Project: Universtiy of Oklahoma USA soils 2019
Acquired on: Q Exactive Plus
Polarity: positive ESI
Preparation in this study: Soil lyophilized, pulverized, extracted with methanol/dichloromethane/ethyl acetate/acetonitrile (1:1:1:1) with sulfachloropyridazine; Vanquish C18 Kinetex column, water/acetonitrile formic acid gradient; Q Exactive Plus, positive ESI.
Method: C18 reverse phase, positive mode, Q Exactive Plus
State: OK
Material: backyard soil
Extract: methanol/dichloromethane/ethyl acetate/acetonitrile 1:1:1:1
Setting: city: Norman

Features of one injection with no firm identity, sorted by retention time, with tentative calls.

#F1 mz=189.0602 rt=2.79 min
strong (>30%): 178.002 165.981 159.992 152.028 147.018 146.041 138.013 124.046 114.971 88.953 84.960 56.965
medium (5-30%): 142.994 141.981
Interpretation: No confident formula. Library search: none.

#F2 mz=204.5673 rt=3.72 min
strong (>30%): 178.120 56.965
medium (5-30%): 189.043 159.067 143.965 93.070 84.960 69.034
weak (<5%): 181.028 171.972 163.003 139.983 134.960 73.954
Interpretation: No confident formula. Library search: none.

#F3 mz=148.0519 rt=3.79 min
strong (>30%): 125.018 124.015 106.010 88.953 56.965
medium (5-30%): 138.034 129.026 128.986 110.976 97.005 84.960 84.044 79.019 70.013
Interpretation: By mass alone: 84.044 C4H6NO+, 79.019 C5H3O+. No confident formula. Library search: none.

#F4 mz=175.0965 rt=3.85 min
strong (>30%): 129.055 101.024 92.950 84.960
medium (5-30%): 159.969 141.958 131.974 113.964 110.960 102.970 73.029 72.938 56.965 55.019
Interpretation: Tentatively Diethyl succinate, CCOC(=O)CCC(=O)OCC (C8H14O4, [M+H]+). Some main peaks are unassigned, so the spectrum may be mixed.

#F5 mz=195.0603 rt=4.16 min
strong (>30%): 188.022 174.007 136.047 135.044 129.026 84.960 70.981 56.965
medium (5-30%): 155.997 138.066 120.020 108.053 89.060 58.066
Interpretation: No confident formula. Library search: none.

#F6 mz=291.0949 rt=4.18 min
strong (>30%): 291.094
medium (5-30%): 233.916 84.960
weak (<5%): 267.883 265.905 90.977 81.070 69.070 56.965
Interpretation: By mass alone: 81.070 C6H9+, 69.070 C5H9+. No confident formula. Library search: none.

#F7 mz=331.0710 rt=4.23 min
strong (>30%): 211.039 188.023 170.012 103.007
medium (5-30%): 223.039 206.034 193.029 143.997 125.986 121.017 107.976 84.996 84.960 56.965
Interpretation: Formula candidates: C11H15N4O6S+, score 0.36. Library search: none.

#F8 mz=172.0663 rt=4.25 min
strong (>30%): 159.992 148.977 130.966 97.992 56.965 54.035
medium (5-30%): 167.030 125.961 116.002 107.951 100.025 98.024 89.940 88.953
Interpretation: By mass alone: 54.035 C3H4N+. No confident formula. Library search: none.

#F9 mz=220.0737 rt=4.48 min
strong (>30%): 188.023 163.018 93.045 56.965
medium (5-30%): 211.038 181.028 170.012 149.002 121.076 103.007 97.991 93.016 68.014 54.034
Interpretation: By mass alone: 93.045 C5H5N2+, 68.014 C3H2NO+, 54.034 C3H4N+. No confident formula. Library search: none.

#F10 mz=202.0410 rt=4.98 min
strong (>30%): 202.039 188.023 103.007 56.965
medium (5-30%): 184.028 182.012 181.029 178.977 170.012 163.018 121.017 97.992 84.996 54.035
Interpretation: Likely calcium adduct ion: CaC9H10N2O+. Estimated probability 0.81.

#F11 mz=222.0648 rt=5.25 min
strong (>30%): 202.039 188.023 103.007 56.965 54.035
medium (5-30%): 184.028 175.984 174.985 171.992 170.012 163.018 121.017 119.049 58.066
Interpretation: By mass alone: 58.066 C3H8N+, 54.035 C3H4N+. No confident formula. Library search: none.

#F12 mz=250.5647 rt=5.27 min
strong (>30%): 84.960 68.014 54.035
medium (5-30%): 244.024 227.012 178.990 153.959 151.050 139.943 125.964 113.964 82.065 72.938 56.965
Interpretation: No confident formula. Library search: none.

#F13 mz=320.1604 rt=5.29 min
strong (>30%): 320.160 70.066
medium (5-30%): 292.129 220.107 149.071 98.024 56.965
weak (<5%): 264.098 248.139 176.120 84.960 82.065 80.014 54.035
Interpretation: Losses from the precursor: C2H4 to 292.129. Formula candidates: C16H22N3O4+, score 0.86. Under C16H22N3O4+: fragment formulas: 292.129 C14H18N3O4+, 248.139 C13H18N3O2+, 149.071 C8H9N2O+, 98.024 C4H4NO2+, 82.065 C5H8N+, 80.014 C4H2NO+, 70.066 C4H8N+. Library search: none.

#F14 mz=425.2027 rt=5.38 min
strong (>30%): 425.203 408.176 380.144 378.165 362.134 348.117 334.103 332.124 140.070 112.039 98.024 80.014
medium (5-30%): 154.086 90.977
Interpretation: Losses from the precursor: NH3 to 408.176, C2H7N to 380.144. Formula candidates: C19H29N4O7+, score 0.77. Under C19H29N4O7+: assigned ions: 408.176 C19H26N3O7+, 380.144 C17H22N3O7+, 378.165 C18H24N3O6+, 362.134 C17H20N3O6+, 332.124 C16H18N3O5+, 154.086 C8H12NO2+, 140.070 C7H10NO2+, 112.039 C5H6NO2+, 98.024 C4H4NO2+, 80.014 C4H2NO+. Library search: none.

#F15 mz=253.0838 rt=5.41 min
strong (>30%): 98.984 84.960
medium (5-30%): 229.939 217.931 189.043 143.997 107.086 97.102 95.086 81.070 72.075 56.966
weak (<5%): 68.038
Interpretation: By mass alone: 107.086 C8H11+, 97.102 C7H13+, 95.086 C7H11+, 81.070 C6H9+. No confident formula. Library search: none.

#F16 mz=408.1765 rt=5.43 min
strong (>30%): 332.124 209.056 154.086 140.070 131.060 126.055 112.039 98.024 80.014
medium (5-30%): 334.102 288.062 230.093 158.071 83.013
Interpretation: By mass alone: 158.071 C9H8N3+, 131.060 C8H7N2+, 112.039 C5H6NO2+, 98.024 C4H4NO2+, 83.013 C4H3O2+, 80.014 C4H2NO+. Formula candidates: C19H26N3O7+, score 0.41. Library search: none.

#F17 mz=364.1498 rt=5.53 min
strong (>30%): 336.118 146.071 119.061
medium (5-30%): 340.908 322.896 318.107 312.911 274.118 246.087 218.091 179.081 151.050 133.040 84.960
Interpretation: Losses from the precursor: C2H4 to 336.118, C6H10O4 to 218.091. By mass alone: 146.071 C8H8N3+, 119.061 C7H7N2+. Formula candidates: C17H22N3O6+, score 0.31. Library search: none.

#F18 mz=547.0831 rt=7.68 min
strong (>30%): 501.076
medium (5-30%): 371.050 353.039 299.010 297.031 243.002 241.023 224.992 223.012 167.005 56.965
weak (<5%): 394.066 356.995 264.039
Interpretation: Losses from the precursor: CH2O2 to 501.076, C6H8O6 to 371.050. No confident formula. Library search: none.

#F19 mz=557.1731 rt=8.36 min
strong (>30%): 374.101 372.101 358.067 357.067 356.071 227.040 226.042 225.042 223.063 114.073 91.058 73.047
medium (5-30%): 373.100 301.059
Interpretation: No confident formula. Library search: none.

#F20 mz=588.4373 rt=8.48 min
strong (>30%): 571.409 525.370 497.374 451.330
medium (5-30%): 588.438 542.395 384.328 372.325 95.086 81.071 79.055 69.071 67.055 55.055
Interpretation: Ion formula probably C34H58N3O5+. Estimated probability 0.65.
Peak formulas, by exact mass: m/z 55.055 C4H7+; m/z 67.055 C5H7+; m/z 69.071 C5H9+; m/z 79.055 C6H7+; m/z 81.071 C6H9+; m/z 95.086 C7H11+; m/z 384.328 C26H42NO+; m/z 451.330 C26H45NO5+•; m/z 497.374 C31H49N2O3+ loss of C3H9NO2; m/z 525.370 C32H49N2O4+ loss of C2H9NO; m/z 542.395 C32H52N3O4+ loss of C2H6O; m/z 571.409 C34H55N2O5+ loss of NH3; m/z 588.438 C34H58N3O5+ (precursor)

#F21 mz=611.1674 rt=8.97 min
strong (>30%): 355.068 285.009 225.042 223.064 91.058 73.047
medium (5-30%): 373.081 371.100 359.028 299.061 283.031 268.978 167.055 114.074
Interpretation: Likely siloxane background ion. Estimated probability 0.95.

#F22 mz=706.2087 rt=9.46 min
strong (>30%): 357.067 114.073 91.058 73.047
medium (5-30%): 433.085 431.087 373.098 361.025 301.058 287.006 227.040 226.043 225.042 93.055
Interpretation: By mass alone: 93.055 C3H9O3+. No confident formula. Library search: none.

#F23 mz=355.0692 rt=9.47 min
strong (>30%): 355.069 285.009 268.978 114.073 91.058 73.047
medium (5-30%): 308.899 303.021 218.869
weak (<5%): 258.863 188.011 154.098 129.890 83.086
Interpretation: Likely siloxane background ion. Estimated probability 0.95.

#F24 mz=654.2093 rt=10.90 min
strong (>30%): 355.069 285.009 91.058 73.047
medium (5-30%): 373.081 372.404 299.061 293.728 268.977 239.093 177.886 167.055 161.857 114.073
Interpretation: Likely siloxane background ion. Estimated probability 0.95.
